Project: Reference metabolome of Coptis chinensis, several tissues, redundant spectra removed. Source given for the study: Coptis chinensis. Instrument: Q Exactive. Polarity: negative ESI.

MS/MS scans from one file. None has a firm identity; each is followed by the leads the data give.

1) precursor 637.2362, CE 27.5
59.0139 57 C2H3O2-
71.0138 63 C3H3O2-
89.0244 55 C3H5O3-
97.0294 29 C5H5O2-
101.0244 40 C4H5O3-
113.0244 28 C5H5O3-
115.0400 54 C5H7O3-
259.0829 51 C11H15O7-
539.1990 100 C22H35O15-
637.2347 96 precursor
Call: C27H41O17-; most likely C27H42O17 as [M-H]-. No structure assigned.

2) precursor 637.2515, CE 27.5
150.0323 40 C8H6O3-•
164.0478 17 C9H8O3-•
165.0558 41 C9H9O3-
195.0665 34 C10H11O4-
311.0932 22 C18H15O5-
325.1084 17 C19H17O5-
343.1191 100 C19H19O6-
391.1390 13 C20H23O8-
589.2301 41 C30H37O12-
637.2512 65 precursor
Call: Tentative composition C31H41O14-.

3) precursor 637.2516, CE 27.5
59.0139 23 C2H3O2-
150.0323 43 C8H6O3-•
165.0556 34 C9H9O3-
195.0664 41 C10H11O4-
218.0820 17
311.0935 21 C18H15O5-
325.1082 19 C19H17O5-
343.1189 100 C19H19O6-
589.2303 49 C30H37O12-
637.2507 71 precursor
Call: Tentative composition C31H41O14-.
